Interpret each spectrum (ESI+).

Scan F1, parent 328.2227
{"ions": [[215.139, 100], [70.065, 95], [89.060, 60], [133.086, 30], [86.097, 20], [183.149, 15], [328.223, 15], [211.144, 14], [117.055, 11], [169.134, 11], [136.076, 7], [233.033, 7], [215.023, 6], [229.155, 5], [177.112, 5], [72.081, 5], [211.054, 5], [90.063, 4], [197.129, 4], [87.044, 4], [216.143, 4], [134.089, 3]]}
Tentatively Ile-Pro-Val, CCC(C)C(N)C(=O)N1CCCC1C(=O)NC(C(=O)O)C(C)C or a related isomer (C16H29N3O4, [M+H]+). Estimated probability 0.52. Eluted at 149 s.
Peaks:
70.065 C4H8N+
72.081 C4H10N+
86.097 C5H12N+
87.044 C4H7O2+
117.055 C5H9O3+
136.076 C8H10NO+
169.134 C9H17N2O+
183.149 C10H19N2O+
197.129 C10H17N2O2+
211.144 C11H19N2O2+
215.139 C10H19N2O3+
229.155 C11H21N2O3+
328.223 precursor
Possible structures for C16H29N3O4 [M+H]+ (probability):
Diprotin B, CC(C)CC(NC(=O)C1CCCN1C(=O)C(N)C(C)C)C(=O)O, p=18%
CCC(C)C(NC(=O)C1CCCN1C(=O)C(N)C(C)C)C(=O)O, p=12%
Ile-Pro-Val, CCC(C)C(N)C(=O)N1CCCC1C(=O)NC(C(=O)O)C(C)C, p=11%
Leu-Pro-Val, CC(C)CC(N)C(=O)N1CCCC1C(=O)NC(C(=O)O)C(C)C, p=4%
something else, p=55%

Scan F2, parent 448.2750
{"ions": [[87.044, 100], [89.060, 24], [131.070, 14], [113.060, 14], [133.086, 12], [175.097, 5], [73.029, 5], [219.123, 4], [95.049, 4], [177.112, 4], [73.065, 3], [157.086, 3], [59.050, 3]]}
Best ion formula, uncertain: C18H42NO11+. Estimated probability 0.66. Eluted at 150 s.
Peaks:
73.029 C3H5O2+
87.044 C4H7O2+
89.060 C4H9O2+
95.049 C6H7O+
113.060 C6H9O2+
131.070 C6H11O3+
175.097 C8H15O4+
219.123 C10H19O5+

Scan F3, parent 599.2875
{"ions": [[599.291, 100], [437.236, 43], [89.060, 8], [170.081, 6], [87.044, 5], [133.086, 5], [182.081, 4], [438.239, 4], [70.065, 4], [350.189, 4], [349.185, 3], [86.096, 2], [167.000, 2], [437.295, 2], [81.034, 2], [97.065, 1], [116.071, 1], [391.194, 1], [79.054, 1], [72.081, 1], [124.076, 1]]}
Neutral losses: C6H10O5 to 437.236. Small ions: 170.081 C8H12NO3+, 89.060 C4H9O2+, 87.044 C4H7O2+, 70.065 C4H8N+. Commonly read as 89.060 (polyethylene glycol unit), though other structures fit. No confident formula. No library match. Eluted at 150 s.

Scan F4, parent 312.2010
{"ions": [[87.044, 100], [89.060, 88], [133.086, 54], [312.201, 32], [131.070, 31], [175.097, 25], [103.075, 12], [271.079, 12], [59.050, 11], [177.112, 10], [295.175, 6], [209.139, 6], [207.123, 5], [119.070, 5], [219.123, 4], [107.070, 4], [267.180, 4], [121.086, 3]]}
C13H30NO7+; most likely C13H26O7 as [M+NH4]+. No structure assigned. Estimated probability 0.80. Eluted at 151 s.
Peaks:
59.050 C3H7O+
87.044 C4H7O2+
89.060 C4H9O2+
103.075 C5H11O2+
107.070 C4H11O3+
119.070 C5H11O3+
131.070 C6H11O3+
177.112 C8H17O4+
207.123 C9H19O5+
209.139 C9H21O5+
219.123 C10H19O5+
295.175 C13H27O7+
312.201 precursor
Possible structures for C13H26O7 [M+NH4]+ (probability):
COCCOCCOCCOCCOCCC(=O)OC, p=29%
OCCOCCOCCOCCOCCOCC1CO1, p=4%
COCCOCCOCCOCCOCCOCC=O, p=4%
something else, p=63%

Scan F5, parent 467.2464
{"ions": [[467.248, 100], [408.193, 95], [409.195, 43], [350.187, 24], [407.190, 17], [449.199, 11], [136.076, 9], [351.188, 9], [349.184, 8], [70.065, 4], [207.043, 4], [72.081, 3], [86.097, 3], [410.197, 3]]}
Best ion formula, uncertain: C19H40NaO11+. Another ion of the same compound would help confirm this. Eluted at 152 s.

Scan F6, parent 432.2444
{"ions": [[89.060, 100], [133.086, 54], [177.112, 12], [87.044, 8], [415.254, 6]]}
Best ion formula, uncertain: C17H38NO11+. Estimated probability 0.69. Eluted at 153 s.
Peaks:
87.044 C4H7O2+
89.060 C4H9O2+
177.112 C8H17O4+
Possible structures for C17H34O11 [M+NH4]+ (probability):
O=C(O)OCCOCCOCCOCCOCCOCCOCCOCCO, p=49%
something else, p=51%

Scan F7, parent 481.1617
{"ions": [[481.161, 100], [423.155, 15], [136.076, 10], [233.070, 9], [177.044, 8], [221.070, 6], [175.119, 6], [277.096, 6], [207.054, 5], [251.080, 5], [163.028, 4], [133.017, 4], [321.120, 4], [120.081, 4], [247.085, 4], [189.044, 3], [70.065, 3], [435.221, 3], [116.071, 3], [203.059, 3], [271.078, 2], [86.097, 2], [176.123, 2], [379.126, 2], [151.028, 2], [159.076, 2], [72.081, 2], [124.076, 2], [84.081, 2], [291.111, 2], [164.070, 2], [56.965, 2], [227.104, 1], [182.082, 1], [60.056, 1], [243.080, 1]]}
Likely metal adduct ion. Estimated probability 0.63. Eluted at 153 s.

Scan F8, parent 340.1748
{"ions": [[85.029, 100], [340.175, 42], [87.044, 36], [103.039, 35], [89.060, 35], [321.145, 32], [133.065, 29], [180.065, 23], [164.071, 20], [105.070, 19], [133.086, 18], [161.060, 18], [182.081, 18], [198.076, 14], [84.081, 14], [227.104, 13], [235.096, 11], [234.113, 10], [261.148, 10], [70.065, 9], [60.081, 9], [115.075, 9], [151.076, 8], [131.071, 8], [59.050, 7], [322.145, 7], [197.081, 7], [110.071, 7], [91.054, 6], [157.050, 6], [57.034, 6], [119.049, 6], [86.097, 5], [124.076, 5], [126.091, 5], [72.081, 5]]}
Tentatively the lipid CAR 10:4;O2 (C17H25NO6, [M+H]+). Estimated probability 0.55. Eluted at 155 s.
Peaks:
57.034 C3H5O+
59.050 C3H7O+
60.081 C3H10N+
70.065 C4H8N+
72.081 C4H10N+
84.081 C5H10N+
85.029 C4H5O2+
86.097 C5H12N+
87.044 C4H7O2+
89.060 C4H9O2+
91.054 C7H7+
103.039 C4H7O3+
105.070 C8H9+
115.075 C6H11O2+
119.049 C8H7O+
124.076 C7H10NO+
126.091 C7H12NO+
131.071 C6H11O3+
133.065 C9H9O+
151.076 C9H11O2+
157.050 C7H9O4+
161.060 C10H9O2+
164.071 C9H10NO2+
180.065 C9H10NO3+
182.081 C9H12NO3+
197.081 C10H13O4+
198.076 C9H12NO4+
234.113 C13H16NO3+
235.096 C13H15O4+
261.148 C16H21O3+
340.175 precursor

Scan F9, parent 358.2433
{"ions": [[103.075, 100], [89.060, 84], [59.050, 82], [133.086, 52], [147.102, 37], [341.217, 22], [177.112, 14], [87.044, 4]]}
[M+NH4]+ of C15H32O8, probably COCCOCCOCCOCCOCCOCCOCCO. Class: Organooxygen compounds. Estimated probability 0.79. Eluted at 157 s.
Peaks:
59.050 C3H7O+
89.060 C4H9O2+
103.075 C5H11O2+
147.102 C7H15O3+
177.112 C8H17O4+
341.217 C15H33O8+
Possible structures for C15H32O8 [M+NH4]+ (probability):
COCCOCCOCCOCCOCCOCCOCCO, p=79%
something else, p=21%

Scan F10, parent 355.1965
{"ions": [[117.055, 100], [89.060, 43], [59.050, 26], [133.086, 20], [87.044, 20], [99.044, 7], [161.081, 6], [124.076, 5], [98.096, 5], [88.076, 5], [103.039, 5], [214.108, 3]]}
Tentatively COC(=O)COCCOCCOCCOCCOCCOCCO (C15H30O9, [M+H]+). Class: Carboxylic acids and derivatives. Estimated probability 0.61. Eluted at 160 s.
Peaks:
59.050 C3H7O+
87.044 C4H7O2+
89.060 C4H9O2+
99.044 C5H7O2+
103.039 C4H7O3+
117.055 C5H9O3+
161.081 C7H13O4+
Possible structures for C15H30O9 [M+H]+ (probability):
COC(=O)COCCOCCOCCOCCOCCOCCO, p=61%
something else, p=39%

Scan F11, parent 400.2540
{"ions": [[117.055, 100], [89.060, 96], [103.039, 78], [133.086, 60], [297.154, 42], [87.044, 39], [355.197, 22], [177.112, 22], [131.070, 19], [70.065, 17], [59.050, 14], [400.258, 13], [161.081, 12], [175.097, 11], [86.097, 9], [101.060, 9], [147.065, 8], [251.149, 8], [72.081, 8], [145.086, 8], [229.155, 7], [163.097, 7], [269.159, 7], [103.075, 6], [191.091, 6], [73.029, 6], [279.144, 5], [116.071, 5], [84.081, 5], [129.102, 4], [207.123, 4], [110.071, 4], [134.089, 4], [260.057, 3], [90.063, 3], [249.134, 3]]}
C17H38NO9+; most likely C17H34O9 as [M+NH4]+. No structure assigned. Estimated probability 0.82. Eluted at 160 s.
Peaks:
59.050 C3H7O+
73.029 C3H5O2+
87.044 C4H7O2+
89.060 C4H9O2+
101.060 C5H9O2+
103.039 C4H7O3+
103.075 C5H11O2+
117.055 C5H9O3+
131.070 C6H11O3+
145.086 C7H13O3+
147.065 C6H11O4+
161.081 C7H13O4+
163.097 C7H15O4+
175.097 C8H15O4+
177.112 C8H17O4+
191.091 C8H15O5+
251.149 C11H23O6+
269.159 C11H25O7+
297.154 C12H25O8+
355.197 C15H31O9+
400.258 precursor

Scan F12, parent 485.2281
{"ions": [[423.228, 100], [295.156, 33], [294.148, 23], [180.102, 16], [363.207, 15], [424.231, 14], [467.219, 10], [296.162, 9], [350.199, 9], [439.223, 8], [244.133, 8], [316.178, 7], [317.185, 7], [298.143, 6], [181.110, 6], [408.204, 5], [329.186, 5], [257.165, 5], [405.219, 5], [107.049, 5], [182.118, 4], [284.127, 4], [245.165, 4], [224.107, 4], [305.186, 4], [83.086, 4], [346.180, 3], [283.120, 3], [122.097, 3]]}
Neutral losses: H2O to 467.219. Tentative formulas, best first: C26H33N2O7+ (score 0.90, explains 95%). If right, neutral C26H32N2O7, [M+H]+. If C26H33N2O7+: fragment formulas: 467.219 C26H31N2O6+, 439.223 C25H31N2O5+, 423.228 C25H31N2O4+, 405.219 C25H29N2O3+, 363.207 C23H27N2O2+, 329.186 C19H25N2O3+, 317.185 C18H25N2O3+, 298.143 C18H20NO3+, 294.148 C19H20NO2+, 284.127 C17H18NO3+, 257.165 C16H21N2O+, 244.133 C15H18NO2+, 182.118 C10H16NO2+, 180.102 C10H14NO2+, 107.049 C7H7O+. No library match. Eluted at 161 s.

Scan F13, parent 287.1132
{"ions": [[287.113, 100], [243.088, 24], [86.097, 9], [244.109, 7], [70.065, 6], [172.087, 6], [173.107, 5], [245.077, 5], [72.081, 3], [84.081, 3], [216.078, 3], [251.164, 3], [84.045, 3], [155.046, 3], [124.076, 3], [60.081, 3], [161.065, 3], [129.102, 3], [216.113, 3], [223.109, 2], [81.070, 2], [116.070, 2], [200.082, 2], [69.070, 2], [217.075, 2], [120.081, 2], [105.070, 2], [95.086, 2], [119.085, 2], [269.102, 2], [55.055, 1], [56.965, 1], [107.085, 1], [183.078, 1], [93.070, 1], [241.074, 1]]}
[M+H]+ of C14H14N4O3, probably 10-(2-hydroxyethyl)-7,8-dimethylbenzo[g]pteridine-2,4-dione, Cc1cc2nc3c(=O)[nH]c(=O)nc-3n(CCO)c2cc1C. Class: Pteridines and derivatives. Estimated probability 0.70. Eluted at 162 s.
Peaks:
55.055 C4H7+
69.070 C5H9+
70.065 C4H8N+
72.081 C4H10N+
81.070 C6H9+
84.045 C4H6NO+
84.081 C5H10N+
93.070 C7H9+
95.086 C7H11+
105.070 C8H9+
107.085 C8H11+
116.070 C5H10NO2+
119.085 C9H11+
120.081 C8H10N+
124.076 C7H10NO+
155.046 C6H7N2O3+
172.087 C10H10N3+
173.107 C11H13N2+
200.082 C11H10N3O+
216.113 C12H14N3O+
243.088 C12H11N4O2+
244.109 C13H14N3O2+
269.102 C14H13N4O2+
287.113 precursor
Possible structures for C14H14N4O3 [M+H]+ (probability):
10-(2-hydroxyethyl)-7,8-dimethylbenzo[g]pteridine-2,4-dione, Cc1cc2nc3c(=O)[nH]c(=O)nc-3n(CCO)c2cc1C, p=70%
something else, p=30%

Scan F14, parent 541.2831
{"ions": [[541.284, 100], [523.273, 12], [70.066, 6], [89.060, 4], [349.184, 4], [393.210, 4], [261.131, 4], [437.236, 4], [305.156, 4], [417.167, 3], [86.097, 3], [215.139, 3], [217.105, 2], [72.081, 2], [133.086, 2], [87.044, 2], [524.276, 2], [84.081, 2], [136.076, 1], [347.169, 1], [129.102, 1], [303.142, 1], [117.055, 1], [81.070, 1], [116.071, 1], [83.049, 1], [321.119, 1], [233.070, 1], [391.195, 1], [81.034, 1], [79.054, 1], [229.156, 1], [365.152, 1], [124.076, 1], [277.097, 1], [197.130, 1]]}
Neutral losses: H2O to 523.273. Small ions: 136.076 C8H10NO+, 124.076 C7H10NO+, 117.055 C5H9O3+, 116.071 C5H10NO2+, 89.060 C4H9O2+, 87.044 C4H7O2+, 86.097 C5H12N+, 84.081 C5H10N+, 83.049 C5H7O+, 81.070 C6H9+, 81.034 C5H5O+, 79.054 C6H7+, 72.081 C4H10N+, 70.066 C4H8N+. Commonly read as 89.060 (polyethylene glycol unit), 86.097 (leucine or isoleucine immonium), 70.066 (proline immonium), though other structures fit. No confident formula. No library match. Eluted at 162 s.

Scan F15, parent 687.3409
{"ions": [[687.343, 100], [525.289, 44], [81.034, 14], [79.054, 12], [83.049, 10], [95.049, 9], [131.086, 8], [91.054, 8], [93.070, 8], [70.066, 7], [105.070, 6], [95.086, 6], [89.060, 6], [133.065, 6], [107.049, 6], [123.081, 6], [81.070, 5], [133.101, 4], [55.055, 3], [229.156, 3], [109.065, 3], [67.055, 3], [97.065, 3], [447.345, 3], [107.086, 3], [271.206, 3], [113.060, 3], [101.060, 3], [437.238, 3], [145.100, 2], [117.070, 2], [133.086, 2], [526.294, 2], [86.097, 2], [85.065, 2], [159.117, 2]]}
Neutral losses: C6H10O5 to 525.289. Small ions: 145.100 C11H13+, 131.086 C10H11+, 123.081 C8H11O+, 117.070 C9H9+, 113.060 C6H9O2+, 109.065 C7H9O+, 107.086 C8H11+, 107.049 C7H7O+, 105.070 C8H9+, 101.060 C5H9O2+, 97.065 C6H9O+, 95.086 C7H11+, 95.049 C6H7O+, 93.070 C7H9+, 91.054 C7H7+, 89.060 C4H9O2+, 86.097 C5H12N+, 83.049 C5H7O+, 81.070 C6H9+, 81.034 C5H5O+, 79.054 C6H7+, 70.066 C4H8N+, 67.055 C5H7+, 55.055 C4H7+. Commonly read as 91.054 (benzyl or tropylium), 70.066 (proline immonium), though other structures fit. No confident formula. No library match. Eluted at 162 s.

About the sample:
Species: Homo sapiens
MS platform: Q Exactive
Study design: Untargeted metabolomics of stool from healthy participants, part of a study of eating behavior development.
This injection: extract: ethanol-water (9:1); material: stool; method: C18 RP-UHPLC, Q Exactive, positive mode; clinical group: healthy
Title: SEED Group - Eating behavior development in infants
Tags: Metabolomics
